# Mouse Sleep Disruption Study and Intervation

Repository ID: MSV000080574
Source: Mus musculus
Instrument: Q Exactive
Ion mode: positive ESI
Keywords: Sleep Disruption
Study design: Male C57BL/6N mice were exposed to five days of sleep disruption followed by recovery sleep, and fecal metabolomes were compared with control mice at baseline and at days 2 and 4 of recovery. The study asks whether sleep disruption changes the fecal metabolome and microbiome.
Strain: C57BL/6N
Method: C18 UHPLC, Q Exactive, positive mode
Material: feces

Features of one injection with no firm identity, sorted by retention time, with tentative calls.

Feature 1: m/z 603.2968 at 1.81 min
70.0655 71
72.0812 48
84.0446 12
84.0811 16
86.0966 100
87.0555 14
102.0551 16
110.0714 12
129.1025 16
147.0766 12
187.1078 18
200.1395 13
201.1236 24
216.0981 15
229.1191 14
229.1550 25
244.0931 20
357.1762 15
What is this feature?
Low-mass fragments fit 102.0551 C4H8NO2+, 87.0555 C3H7N2O+, 86.0966 C5H12N+, 84.0811 C5H10N+, 84.0446 C4H6NO+, 72.0812 C4H10N+, 70.0655 C4H8N+.

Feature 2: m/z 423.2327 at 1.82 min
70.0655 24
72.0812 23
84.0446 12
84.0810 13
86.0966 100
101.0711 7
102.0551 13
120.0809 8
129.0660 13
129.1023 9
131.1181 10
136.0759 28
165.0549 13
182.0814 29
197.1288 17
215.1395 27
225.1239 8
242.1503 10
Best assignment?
Low-mass fragments fit 102.0551 C4H8NO2+, 101.0711 C4H9N2O+, 86.0966 C5H12N+, 84.0810 C5H10N+, 84.0446 C4H6NO+, 72.0812 C4H10N+, 70.0655 C4H8N+. Ranked ion formulas (unconfirmed): C18H35N2O9+ 0.09.

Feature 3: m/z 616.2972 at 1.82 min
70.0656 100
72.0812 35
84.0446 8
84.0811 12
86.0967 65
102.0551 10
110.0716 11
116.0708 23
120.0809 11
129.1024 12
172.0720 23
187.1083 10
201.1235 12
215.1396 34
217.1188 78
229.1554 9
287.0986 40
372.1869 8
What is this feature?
Ion formula probably C25H42N7O11+. This scan alone may not settle the call.
Annotated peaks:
- 229.1554 C11H21N2O3+
- 215.1396 C10H19N2O3+
- 201.1235 C9H17N2O3+
- 187.1083 C8H15N2O3+
- 172.0720 C6H10N3O3+
- 129.1024 C6H13N2O+
- 116.0708 C5H10NO2+
- 110.0716 C5H8N3+
- 102.0551 C4H8NO2+
- 86.0967 C5H12N+
- 84.0811 C5H10N+
- 84.0446 C4H6NO+
- 72.0812 C4H10N+
- 70.0656 C4H8N+

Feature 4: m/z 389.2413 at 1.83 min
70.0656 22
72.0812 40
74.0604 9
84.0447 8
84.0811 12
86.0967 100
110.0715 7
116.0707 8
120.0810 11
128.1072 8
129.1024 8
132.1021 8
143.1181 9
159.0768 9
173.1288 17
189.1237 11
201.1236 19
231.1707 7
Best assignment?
Ion C17H33N4O6+, likely [M+H]+ of C17H32N4O6; structure open. This scan alone may not settle the call.
Annotated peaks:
- 231.1707 C11H23N2O3+
- 201.1236 C9H17N2O3+
- 189.1237 C8H17N2O3+
- 173.1288 C8H17N2O2+
- 159.0768 C6H11N2O3+
- 143.1181 C7H15N2O+
- 132.1021 C6H14NO2+
- 129.1024 C6H13N2O+
- 128.1072 C7H14NO+
- 116.0707 C5H10NO2+
- 110.0715 C5H8N3+
- 86.0967 C5H12N+
- 84.0811 C5H10N+
- 84.0447 C4H6NO+
- 74.0604 C3H8NO+
- 72.0812 C4H10N+
- 70.0656 C4H8N+

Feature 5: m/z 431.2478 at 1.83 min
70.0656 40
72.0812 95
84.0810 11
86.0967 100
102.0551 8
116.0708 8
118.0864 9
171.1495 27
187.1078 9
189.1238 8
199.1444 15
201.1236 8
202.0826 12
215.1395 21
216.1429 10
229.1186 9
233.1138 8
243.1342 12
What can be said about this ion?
Tentatively CCC(C)C(N)C(=O)NC(C)C(=O)NC(C(=O)NC(CCC(=O)O)C(=O)O)C(C)C or a related isomer (C19H34N4O7, [M+H]+).
Annotated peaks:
- 243.1342 C11H19N2O4+
- 233.1138 C9H17N2O5+
- 229.1186 C10H17N2O4+
- 215.1395 C10H19N2O3+
- 202.0826 C7H12N3O4+
- 201.1236 C9H17N2O3+
- 199.1444 C10H19N2O2+
- 189.1238 C8H17N2O3+
- 187.1078 C8H15N2O3+
- 171.1495 C9H19N2O+
- 118.0864 C5H12NO2+
- 116.0708 C5H10NO2+
- 102.0551 C4H8NO2+
- 86.0967 C5H12N+
- 84.0810 C5H10N+
- 72.0812 C4H10N+
- 70.0656 C4H8N+

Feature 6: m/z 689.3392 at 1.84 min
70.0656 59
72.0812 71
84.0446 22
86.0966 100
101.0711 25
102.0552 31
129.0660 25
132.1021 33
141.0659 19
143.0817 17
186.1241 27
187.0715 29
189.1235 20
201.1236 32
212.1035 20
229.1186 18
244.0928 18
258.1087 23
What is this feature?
Low-mass fragments fit 102.0552 C4H8NO2+, 101.0711 C4H9N2O+, 86.0966 C5H12N+, 84.0446 C4H6NO+, 72.0812 C4H10N+, 70.0656 C4H8N+.

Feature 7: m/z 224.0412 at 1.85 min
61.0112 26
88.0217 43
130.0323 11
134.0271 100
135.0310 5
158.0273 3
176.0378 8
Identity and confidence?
Tentatively 2-acetamido-3-(methylsulfanylmethylsulfanyl)propanoic acid, CSCSCC(NC(C)=O)C(=O)O (C7H13NO3S2, [M+H]+). Likely class: Carboxylic acids and derivatives.
Ranked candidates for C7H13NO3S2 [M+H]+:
- 0.68 2-acetamido-3-(methylsulfanylmethylsulfanyl)propanoic acid, CSCSCC(NC(C)=O)C(=O)O
- 0.32 something else
Annotated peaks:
- 176.0378 C6H10NO3S+ (loss of CH4S)
- 134.0271 C4H8NO2S+ (loss of C3H6OS)
- 130.0323 C5H8NOS+ (loss of C2H6O2S)
- 88.0217 C3H6NS+
- 61.0112 C2H5S+

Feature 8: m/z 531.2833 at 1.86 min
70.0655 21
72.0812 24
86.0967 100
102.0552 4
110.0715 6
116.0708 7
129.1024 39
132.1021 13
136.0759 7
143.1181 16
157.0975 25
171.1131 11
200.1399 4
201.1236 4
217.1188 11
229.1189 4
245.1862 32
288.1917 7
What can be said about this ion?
Low-mass fragments fit 116.0708 C5H10NO2+, 86.0967 C5H12N+, 72.0812 C4H10N+, 70.0655 C4H8N+.

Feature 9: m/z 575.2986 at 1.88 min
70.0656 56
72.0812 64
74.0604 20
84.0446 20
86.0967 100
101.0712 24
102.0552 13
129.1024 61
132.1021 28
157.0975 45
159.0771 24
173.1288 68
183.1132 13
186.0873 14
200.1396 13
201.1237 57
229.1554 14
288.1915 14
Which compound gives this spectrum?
Ion formula probably C24H43N6O10+. This scan alone may not settle the call.
Annotated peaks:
- 288.1915 C13H26N3O4+
- 229.1554 C11H21N2O3+
- 201.1237 C9H17N2O3+
- 200.1396 C9H18N3O2+
- 186.0873 C7H12N3O3+
- 183.1132 C9H15N2O2+
- 173.1288 C8H17N2O2+
- 159.0771 C6H11N2O3+
- 157.0975 C7H13N2O2+
- 132.1021 C6H14NO2+
- 129.1024 C6H13N2O+
- 102.0552 C4H8NO2+
- 101.0712 C4H9N2O+
- 86.0967 C5H12N+
- 84.0446 C4H6NO+
- 74.0604 C3H8NO+
- 72.0812 C4H10N+
- 70.0656 C4H8N+

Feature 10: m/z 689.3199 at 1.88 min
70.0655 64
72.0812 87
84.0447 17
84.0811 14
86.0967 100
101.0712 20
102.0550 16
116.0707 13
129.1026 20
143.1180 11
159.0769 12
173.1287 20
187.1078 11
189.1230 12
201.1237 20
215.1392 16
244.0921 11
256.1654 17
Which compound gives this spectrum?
Low-mass fragments fit 116.0707 C5H10NO2+, 102.0550 C4H8NO2+, 101.0712 C4H9N2O+, 86.0967 C5H12N+, 84.0811 C5H10N+, 84.0447 C4H6NO+, 72.0812 C4H10N+, 70.0655 C4H8N+.

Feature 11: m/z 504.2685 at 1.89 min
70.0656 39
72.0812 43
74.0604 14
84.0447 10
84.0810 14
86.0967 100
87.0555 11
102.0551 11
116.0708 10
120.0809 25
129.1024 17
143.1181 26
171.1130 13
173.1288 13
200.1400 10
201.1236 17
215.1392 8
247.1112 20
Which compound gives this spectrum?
Low-mass fragments fit 116.0708 C5H10NO2+, 102.0551 C4H8NO2+, 87.0555 C3H7N2O+, 86.0967 C5H12N+, 84.0810 C5H10N+, 84.0447 C4H6NO+, 74.0604 C3H8NO+, 72.0812 C4H10N+, 70.0656 C4H8N+.

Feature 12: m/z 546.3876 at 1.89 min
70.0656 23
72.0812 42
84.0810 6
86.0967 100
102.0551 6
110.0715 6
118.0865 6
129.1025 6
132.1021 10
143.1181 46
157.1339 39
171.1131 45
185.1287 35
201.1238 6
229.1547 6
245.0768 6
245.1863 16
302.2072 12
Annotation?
Low-mass fragments fit 118.0865 C5H12NO2+, 102.0551 C4H8NO2+, 86.0967 C5H12N+, 84.0810 C5H10N+, 72.0812 C4H10N+, 70.0656 C4H8N+.

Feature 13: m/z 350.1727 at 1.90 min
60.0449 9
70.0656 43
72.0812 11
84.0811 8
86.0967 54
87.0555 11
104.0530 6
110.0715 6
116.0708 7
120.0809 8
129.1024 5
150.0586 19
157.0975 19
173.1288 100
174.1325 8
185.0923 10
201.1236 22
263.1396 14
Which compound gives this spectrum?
Ion C14H28N3O5S+, likely [M+H]+ of C14H27N3O5S; structure open. Likely class: Carboxylic acids and derivatives.
Ranked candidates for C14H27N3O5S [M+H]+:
- 0.30 Ser-Ile-Met, CCC(C)C(NC(=O)C(N)CO)C(=O)NC(CCSC)C(=O)O
- 0.16 Ser-Leu-Met, CSCCC(NC(=O)C(CC(C)C)NC(=O)C(N)CO)C(=O)O
- 0.54 something else
Annotated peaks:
- 263.1396 C14H19N2O3+ (loss of H9NO2S)
- 201.1236 C9H17N2O3+
- 185.0923 C8H13N2O3+
- 173.1288 C8H17N2O2+
- 157.0975 C7H13N2O2+
- 150.0586 C5H12NO2S+
- 129.1024 C6H13N2O+
- 116.0708 C5H10NO2+
- 110.0715 C5H8N3+
- 104.0530 C4H10NS+
- 87.0555 C3H7N2O+
- 86.0967 C5H12N+
- 84.0811 C5H10N+
- 72.0812 C4H10N+
- 70.0656 C4H8N+
- 60.0449 C2H6NO+

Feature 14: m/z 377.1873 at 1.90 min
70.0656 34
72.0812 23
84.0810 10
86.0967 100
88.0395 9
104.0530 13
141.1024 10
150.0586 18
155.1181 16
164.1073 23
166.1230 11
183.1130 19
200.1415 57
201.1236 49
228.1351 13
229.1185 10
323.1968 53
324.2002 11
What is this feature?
Tentatively Asn-Met-Ile, CCC(C)C(NC(=O)C(CCSC)NC(=O)C(N)CC(N)=O)C(=O)O or a related isomer (C15H28N4O5S, [M+H]+).
Annotated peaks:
- 229.1185 C10H17N2O4+
- 228.1351 C10H18N3O3+
- 201.1236 C9H17N2O3+
- 183.1130 C9H15N2O2+
- 166.1230 C10H16NO+
- 164.1073 C10H14NO+
- 155.1181 C8H15N2O+
- 150.0586 C5H12NO2S+
- 141.1024 C7H13N2O+
- 104.0530 C4H10NS+
- 88.0395 C3H6NO2+
- 86.0967 C5H12N+
- 84.0810 C5H10N+
- 72.0812 C4H10N+
- 70.0656 C4H8N+

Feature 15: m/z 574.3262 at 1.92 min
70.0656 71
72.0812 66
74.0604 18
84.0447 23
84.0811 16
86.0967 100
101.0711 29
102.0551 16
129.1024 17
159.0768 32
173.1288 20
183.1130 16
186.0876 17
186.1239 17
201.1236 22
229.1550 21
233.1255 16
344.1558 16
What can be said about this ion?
Ion formula probably C25H45N6O9+. The selected precursor is its M+1 isotope peak.

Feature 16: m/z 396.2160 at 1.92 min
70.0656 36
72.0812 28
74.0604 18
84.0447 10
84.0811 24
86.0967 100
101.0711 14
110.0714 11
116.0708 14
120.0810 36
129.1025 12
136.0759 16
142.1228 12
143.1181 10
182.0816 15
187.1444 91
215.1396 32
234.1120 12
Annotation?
Ion C19H30N3O6+, likely [M+H]+ of C19H29N3O6; structure open. Likely class: Polypeptides.
Ranked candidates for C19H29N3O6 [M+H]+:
- 0.05 Leu-Thr-Tyr, CC(C)CC(N)C(=O)NC(C(=O)NC(Cc1ccc(O)cc1)C(=O)O)C(C)O
- 0.03 Thr-Ile-Tyr, CCC(C)C(NC(=O)C(N)C(C)O)C(=O)NC(Cc1ccc(O)cc1)C(=O)O
- 0.03 Ile-Thr-Tyr, CCC(C)C(N)C(=O)NC(C(=O)NC(Cc1ccc(O)cc1)C(=O)O)C(C)O
- 0.89 something else
Annotated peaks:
- 234.1120 C13H16NO3+
- 215.1396 C10H19N2O3+
- 187.1444 C9H19N2O2+
- 182.0816 C9H12NO3+
- 143.1181 C7H15N2O+
- 142.1228 C8H16NO+
- 136.0759 C8H10NO+
- 129.1025 C6H13N2O+
- 116.0708 C5H10NO2+
- 110.0714 C5H8N3+
- 101.0711 C4H9N2O+
- 86.0967 C5H12N+
- 84.0811 C5H10N+
- 84.0447 C4H6NO+
- 74.0604 C3H8NO+
- 72.0812 C4H10N+
- 70.0656 C4H8N+

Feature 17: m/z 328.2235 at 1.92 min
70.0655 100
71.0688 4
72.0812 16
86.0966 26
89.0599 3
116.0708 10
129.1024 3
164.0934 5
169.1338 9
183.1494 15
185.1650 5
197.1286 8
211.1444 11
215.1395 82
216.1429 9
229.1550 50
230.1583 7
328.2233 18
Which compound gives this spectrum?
Tentatively CCC(C)C(NC(=O)C1CCCN1C(=O)C(N)C(C)C)C(=O)O or a related isomer (C16H29N3O4, [M+H]+).
Ranked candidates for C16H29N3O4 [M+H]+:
- 0.32 CCC(C)C(NC(=O)C1CCCN1C(=O)C(N)C(C)C)C(=O)O
- 0.21 Diprotin B, CC(C)CC(NC(=O)C1CCCN1C(=O)C(N)C(C)C)C(=O)O
- 0.04 Ile-Pro-Val, CCC(C)C(N)C(=O)N1CCCC1C(=O)NC(C(=O)O)C(C)C
- 0.43 something else
Annotated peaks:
- 328.2233 C16H30N3O4+ precursor
- 229.1550 C11H21N2O3+ (loss of C5H9NO)
- 215.1395 C10H19N2O3+
- 211.1444 C11H19N2O2+
- 197.1286 C10H17N2O2+
- 185.1650 C10H21N2O+
- 183.1494 C10H19N2O+
- 169.1338 C9H17N2O+
- 116.0708 C5H10NO2+
- 86.0966 C5H12N+
- 72.0812 C4H10N+
- 70.0655 C4H8N+

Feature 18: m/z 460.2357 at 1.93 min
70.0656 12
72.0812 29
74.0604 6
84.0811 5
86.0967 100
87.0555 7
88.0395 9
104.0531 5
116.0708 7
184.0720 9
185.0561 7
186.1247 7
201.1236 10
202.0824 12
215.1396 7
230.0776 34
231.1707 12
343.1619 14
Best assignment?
Low-mass fragments fit 116.0708 C5H10NO2+, 88.0395 C3H6NO2+, 87.0555 C3H7N2O+, 86.0967 C5H12N+, 74.0604 C3H8NO+, 72.0812 C4H10N+, 70.0656 C4H8N+.

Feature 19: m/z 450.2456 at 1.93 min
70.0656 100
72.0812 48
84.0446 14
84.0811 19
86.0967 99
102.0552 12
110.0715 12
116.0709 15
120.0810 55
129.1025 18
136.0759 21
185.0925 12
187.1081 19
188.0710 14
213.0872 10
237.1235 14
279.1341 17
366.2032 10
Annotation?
Low-mass fragments fit 116.0709 C5H10NO2+, 102.0552 C4H8NO2+, 86.0967 C5H12N+, 84.0811 C5H10N+, 84.0446 C4H6NO+, 72.0812 C4H10N+, 70.0656 C4H8N+.

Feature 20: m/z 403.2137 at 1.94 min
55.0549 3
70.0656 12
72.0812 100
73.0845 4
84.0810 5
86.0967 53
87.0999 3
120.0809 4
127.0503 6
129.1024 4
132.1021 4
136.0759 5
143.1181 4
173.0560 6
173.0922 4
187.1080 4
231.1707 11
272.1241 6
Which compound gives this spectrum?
Low-mass fragments fit 86.0967 C5H12N+, 84.0810 C5H10N+, 72.0812 C4H10N+, 70.0656 C4H8N+.

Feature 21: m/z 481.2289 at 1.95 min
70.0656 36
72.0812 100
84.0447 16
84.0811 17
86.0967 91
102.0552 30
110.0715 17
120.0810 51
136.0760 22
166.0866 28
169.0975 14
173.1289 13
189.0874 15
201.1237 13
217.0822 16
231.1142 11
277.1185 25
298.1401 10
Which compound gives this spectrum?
Ion C22H33N4O8+, likely [M+H]+ of C22H32N4O8; structure open. Likely class: Polypeptides.
Annotated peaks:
- 298.1401 C13H20N3O5+
- 277.1185 C14H17N2O4+
- 231.1142 C13H15N2O2+
- 217.0822 C8H13N2O5+
- 201.1237 C9H17N2O3+
- 189.0874 C7H13N2O4+
- 173.1289 C8H17N2O2+
- 169.0975 C8H13N2O2+
- 166.0866 C9H12NO2+
- 136.0760 C8H10NO+
- 110.0715 C5H8N3+
- 102.0552 C4H8NO2+
- 86.0967 C5H12N+
- 84.0811 C5H10N+
- 84.0447 C4H6NO+
- 72.0812 C4H10N+
- 70.0656 C4H8N+

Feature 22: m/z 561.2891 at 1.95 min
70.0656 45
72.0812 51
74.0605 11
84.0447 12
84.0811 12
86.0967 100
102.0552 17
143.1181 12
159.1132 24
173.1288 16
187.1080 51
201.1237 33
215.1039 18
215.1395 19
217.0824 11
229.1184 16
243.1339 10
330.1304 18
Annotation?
Ion C23H41N6O10+, likely [M+H]+ of C23H40N6O10; structure open. This scan alone may not settle the call.
Annotated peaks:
- 330.1304 C13H20N3O7+
- 215.1395 C10H19N2O3+
- 201.1237 C9H17N2O3+
- 187.1080 C8H15N2O3+
- 173.1288 C8H17N2O2+
- 159.1132 C7H15N2O2+
- 143.1181 C7H15N2O+
- 102.0552 C4H8NO2+
- 86.0967 C5H12N+
- 84.0811 C5H10N+
- 84.0447 C4H6NO+
- 74.0605 C3H8NO+
- 72.0812 C4H10N+
- 70.0656 C4H8N+

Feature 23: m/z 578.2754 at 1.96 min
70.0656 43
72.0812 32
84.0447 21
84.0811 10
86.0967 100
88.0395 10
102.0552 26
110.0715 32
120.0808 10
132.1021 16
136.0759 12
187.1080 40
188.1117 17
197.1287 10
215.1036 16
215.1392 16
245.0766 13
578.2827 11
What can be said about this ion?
Ion C25H41N5NaO9+, likely [M+Na]+ of C25H41N5O9; structure open. This scan alone may not settle the call.
Annotated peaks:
- 578.2827 C25H41N5NaO9+ precursor
- 215.1392 C10H19N2O3+
- 197.1287 C10H17N2O2+
- 187.1080 C8H15N2O3+
- 136.0759 C8H10NO+
- 132.1021 C6H14NO2+
- 110.0715 C5H8N3+
- 102.0552 C4H8NO2+
- 88.0395 C3H6NO2+
- 86.0967 C5H12N+
- 84.0811 C5H10N+
- 84.0447 C4H6NO+
- 72.0812 C4H10N+
- 70.0656 C4H8N+

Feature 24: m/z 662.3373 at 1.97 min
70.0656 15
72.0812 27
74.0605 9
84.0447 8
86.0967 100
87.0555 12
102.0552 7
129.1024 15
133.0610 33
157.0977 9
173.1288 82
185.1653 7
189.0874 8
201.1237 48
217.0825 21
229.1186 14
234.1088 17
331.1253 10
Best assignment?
Ion C27H48N7O12+, likely [M+H]+ of C27H47N7O12; structure open.
Annotated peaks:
- 201.1237 C9H17N2O3+
- 185.1653 C10H21N2O+
- 173.1288 C8H17N2O2+
- 157.0977 C7H13N2O2+
- 133.0610 C4H9N2O3+
- 129.1024 C6H13N2O+
- 102.0552 C4H8NO2+
- 87.0555 C3H7N2O+
- 86.0967 C5H12N+
- 84.0447 C4H6NO+
- 74.0605 C3H8NO+
- 72.0812 C4H10N+
- 70.0656 C4H8N+

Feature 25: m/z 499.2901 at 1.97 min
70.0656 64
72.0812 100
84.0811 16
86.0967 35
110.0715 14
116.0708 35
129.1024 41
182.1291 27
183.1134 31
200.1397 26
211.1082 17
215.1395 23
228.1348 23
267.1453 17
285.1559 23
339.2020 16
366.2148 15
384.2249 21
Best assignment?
Ion C22H39N6O7+, likely [M+H]+ of C22H38N6O7; structure open. Likely class: Polypeptides.
Ranked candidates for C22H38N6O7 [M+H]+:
- 0.12 CC(C)C(NC(=O)C(N)CCC(N)=O)C(=O)NCC(=O)NC(C(=O)N1CCCC1C(=O)O)C(C)C (in silico)
- 0.88 something else
Annotated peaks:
- 384.2249 C17H30N5O5+
- 366.2148 C17H28N5O4+
- 339.2020 C16H27N4O4+
- 285.1559 C12H21N4O4+
- 228.1348 C10H18N3O3+
- 215.1395 C10H19N2O3+
- 211.1082 C10H15N2O3+
- 200.1397 C9H18N3O2+
- 183.1134 C9H15N2O2+
- 182.1291 C9H16N3O+
- 129.1024 C6H13N2O+
- 116.0708 C5H10NO2+
- 110.0715 C5H8N3+
- 86.0967 C5H12N+
- 84.0811 C5H10N+
- 72.0812 C4H10N+
- 70.0656 C4H8N+
